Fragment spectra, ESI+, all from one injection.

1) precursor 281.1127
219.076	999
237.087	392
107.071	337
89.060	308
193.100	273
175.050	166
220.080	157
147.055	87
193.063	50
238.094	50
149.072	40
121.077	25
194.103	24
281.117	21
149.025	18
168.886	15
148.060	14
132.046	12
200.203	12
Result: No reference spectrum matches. Ranked ion formulas (unconfirmed): C13H17N2O5+ 0.73. The first would be C13H16N2O5 as [M+H]+. If C13H17N2O5+: fragments: 237.087 C11H13N2O4+, 219.076 C11H11N2O3+, 175.050 C9H7N2O2+, 147.055 C8H7N2O+, 107.071 C4H11O3+, 89.060 C4H9O2+. RT = 9 s

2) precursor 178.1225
178.122	999 [precursor]
119.049	438 [C8H7O+ loss of C3H9N]
91.055	141 [C7H7+ loss of C4H9NO]
174.985	127
155.975	116
120.053	58
172.953	55
132.104	24
132.960	21
90.949	20
121.066	12
156.976	11
142.969	11
88.023	11
87.045	11
141.960	11
96.939	9
154.943	8
137.966	7
116.965	7
132.095	6
102.949	5
Result: Composition C11H16NO+; not identified further. This scan alone may not settle the call. RT = 14 s

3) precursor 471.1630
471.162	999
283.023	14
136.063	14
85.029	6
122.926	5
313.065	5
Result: Ion formula probably C20H32KO10+. This ion alone may not settle the call. RT = 17 s

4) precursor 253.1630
103.076	999 [C5H11O2+ from *CCOCCOC]
89.060	795 [C4H9O2+]
133.088	296
197.120	207
85.102	202 [C6H13+]
147.103	103 [C7H15O3+ from *CCOCCOCCOC]
149.073	102
81.071	69 [C6H9+]
124.844	45
Result: Likely 2,5,8,11,14-Pentaoxahexadecan-16-ol, COCCOCCOCCOCCOCCO (C11H24O6, [M+H]+). Class: Organooxygen compounds. RT = 4 s.
Chance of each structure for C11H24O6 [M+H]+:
  0.86 2,5,8,11,14-Pentaoxahexadecan-16-ol, COCCOCCOCCOCCOCCO
  0.14 something else

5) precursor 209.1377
103.076	999 [C5H11O2+ from *CCOCCOC]
89.060	650 [C4H9O2+]
133.087	131
104.080	56
209.139	54 [precursor]
91.927	43
123.087	39
202.065	34
Result: Likely COCCOCCOCCOCCO (C9H20O5, [M+H]+). Class: Organooxygen compounds. RT = 6 s.
Chance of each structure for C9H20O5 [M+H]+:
  0.71 COCCOCCOCCOCCO
  0.29 something else

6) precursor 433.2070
155.070	999
433.206	318 [precursor]
173.081	219
111.044	153 [C6H7O2+]
217.107	153 [C10H17O5+]
156.073	102
389.180	77 [C18H29O9+ loss of C2H4O]
83.050	69 [C5H7O+]
127.075	48 [C7H11O2+]
129.055	46 [C6H9O3+]
174.084	22
261.133	20
199.096	20
101.060	20
113.060	19
218.110	19
390.184	19
345.154	18
83.086	15
137.060	13
112.048	11
89.024	11
Result: Tentatively 1,4,7,14,17,20-hexaoxacyclohexacosane-8,13,21,26-tetrone, O=C1CCCCC(=O)OCCOCCOC(=O)CCCCC(=O)OCCOCCO1 (C20H32O10, [M+H]+). RT = 13 s.
Chance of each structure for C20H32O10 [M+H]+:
  0.67 1,4,7,14,17,20-hexaoxacyclohexacosane-8,13,21,26-tetrone, O=C1CCCCC(=O)OCCOCCOC(=O)CCCCC(=O)OCCOCCO1
  0.33 something else

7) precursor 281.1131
219.076	999 [C11H11N2O3+ loss of C2H6O2]
237.087	353 [C11H13N2O4+ loss of C2H4O]
89.060	271 [C4H9O2+]
193.097	266 [C10H13N2O2+ loss of C3H4O3]
107.071	232 [C4H11O3+]
220.080	163
175.053	147
238.093	95
193.062	75 [C9H9N2O3+ loss of C4H8O2]
147.056	68 [C8H7N2O+]
133.087	39
87.045	36
84.961	31
194.102	26
149.073	25
111.150	20
160.038	19
Result: Ion formula probably C13H17N2O5+. This scan alone may not settle the call. RT = 14 s.
Chance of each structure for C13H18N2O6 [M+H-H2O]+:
  0.21 Cc1ccc(NC(=O)OCCO)cc1NC(=O)OCCO
  0.79 something else

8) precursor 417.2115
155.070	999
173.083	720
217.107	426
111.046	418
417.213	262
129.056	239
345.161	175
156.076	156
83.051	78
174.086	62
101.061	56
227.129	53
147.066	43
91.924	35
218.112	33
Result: Ion formula probably C20H33O9+. This scan alone may not settle the call. Some main peaks are unassigned, so the spectrum may be mixed. RT = 9 s

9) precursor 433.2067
155.070	999
433.207	349 [precursor]
173.081	210
111.044	154 [C6H7O2+]
217.107	147 [C10H17O5+]
156.074	100
389.180	84 [C18H29O9+ loss of C2H4O]
83.050	70 [C5H7O+]
127.075	48 [C7H11O2+]
129.055	30
174.084	21
390.184	21
199.096	21
261.133	20
218.110	20
113.060	20
101.060	19
345.154	18
83.086	16
112.048	11
89.024	11
137.060	11
Result: Tentatively 1,4,7,14,17,20-hexaoxacyclohexacosane-8,13,21,26-tetrone, O=C1CCCCC(=O)OCCOCCOC(=O)CCCCC(=O)OCCOCCO1 (C20H32O10, [M+H]+). Class: Carboxylic acids and derivatives. RT = 2 s.
Chance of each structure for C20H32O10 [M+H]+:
  0.67 1,4,7,14,17,20-hexaoxacyclohexacosane-8,13,21,26-tetrone, O=C1CCCCC(=O)OCCOCCOC(=O)CCCCC(=O)OCCOCCO1
  0.33 something else

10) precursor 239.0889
239.089	999 [precursor]
89.060	195 [C4H9O2+]
195.123	84
133.088	55
194.946	50
217.963	45
200.922	43
87.046	17
228.916	16
218.932	15
84.961	14
215.922	13
217.942	13
169.934	12
234.903	12
81.071	12 [C6H9+]
78.044	9
Result: Tentatively Lactone G (AA-DEG), O=C1CCCCC(=O)OCCOCCO1 (C10H16O5, [M+Na]+). This ion alone may not settle the call. RT = 14 s

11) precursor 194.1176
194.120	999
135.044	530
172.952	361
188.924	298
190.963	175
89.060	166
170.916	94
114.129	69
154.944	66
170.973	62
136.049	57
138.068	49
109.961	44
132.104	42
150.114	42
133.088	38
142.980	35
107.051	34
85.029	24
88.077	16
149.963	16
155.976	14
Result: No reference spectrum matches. Formula: undetermined. Mass differences fit C3H9N to 135.044. Low-mass fragments fit 107.051 C7H7O+, 89.060 C4H9O2+. RT = 17 s

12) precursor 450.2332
155.070	999
433.207	945 [C20H33O10+ loss of NH3]
434.210	269
173.081	250
217.107	191 [C10H17O5+]
389.181	126 [C18H29O9+ loss of C2H7NO]
111.044	114 [C6H7O2+]
156.074	99
83.051	45 [C5H7O+]
433.150	40
129.055	37
127.077	36
390.192	34
435.219	33
261.137	32
433.123	28
218.114	25
199.099	25
345.159	22
174.085	18
101.061	13
113.061	11
Result: Likely 1,4,7,14,17,20-hexaoxacyclohexacosane-8,13,21,26-tetrone, O=C1CCCCC(=O)OCCOCCOC(=O)CCCCC(=O)OCCOCCO1 (C20H32O10, [M+NH4]+). RT = 16 s.
Chance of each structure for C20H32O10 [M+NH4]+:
  0.74 1,4,7,14,17,20-hexaoxacyclohexacosane-8,13,21,26-tetrone, O=C1CCCCC(=O)OCCOCCOC(=O)CCCCC(=O)OCCOCCO1
  0.26 something else

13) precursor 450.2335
155.070	999
433.207	871 [C20H33O10+ loss of NH3]
434.211	257
173.081	224
217.107	163 [C10H17O5+]
111.044	138 [C6H7O2+]
156.074	114
389.180	112 [C18H29O9+ loss of C2H7NO]
83.050	55 [C5H7O+]
433.150	40
129.056	37
127.077	32
390.189	30
345.158	27
435.216	23
199.098	18
261.136	16
218.113	13
174.085	13
101.061	10
Result: Likely 1,4,7,14,17,20-hexaoxacyclohexacosane-8,13,21,26-tetrone, O=C1CCCCC(=O)OCCOCCOC(=O)CCCCC(=O)OCCOCCO1 (C20H32O10, [M+NH4]+). RT = 10 s.
Chance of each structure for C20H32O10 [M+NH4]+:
  0.74 1,4,7,14,17,20-hexaoxacyclohexacosane-8,13,21,26-tetrone, O=C1CCCCC(=O)OCCOCCOC(=O)CCCCC(=O)OCCOCCO1
  0.26 something else

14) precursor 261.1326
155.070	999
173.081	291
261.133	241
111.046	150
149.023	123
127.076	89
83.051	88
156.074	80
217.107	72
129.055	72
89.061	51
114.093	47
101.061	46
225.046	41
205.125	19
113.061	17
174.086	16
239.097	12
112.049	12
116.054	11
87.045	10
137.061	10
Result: Likely magnesium adduct ion: MgC12H19N3O2+. RT = 9 s

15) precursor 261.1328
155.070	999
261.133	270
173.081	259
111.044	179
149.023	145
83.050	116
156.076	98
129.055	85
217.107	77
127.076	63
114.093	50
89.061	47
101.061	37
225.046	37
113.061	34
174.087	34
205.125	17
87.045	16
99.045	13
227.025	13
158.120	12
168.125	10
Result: Likely magnesium adduct ion: MgC12H19N3O2+. RT = 3 s

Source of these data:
Species: Homo sapiens
Mass spectrometer: Q Exactive
Study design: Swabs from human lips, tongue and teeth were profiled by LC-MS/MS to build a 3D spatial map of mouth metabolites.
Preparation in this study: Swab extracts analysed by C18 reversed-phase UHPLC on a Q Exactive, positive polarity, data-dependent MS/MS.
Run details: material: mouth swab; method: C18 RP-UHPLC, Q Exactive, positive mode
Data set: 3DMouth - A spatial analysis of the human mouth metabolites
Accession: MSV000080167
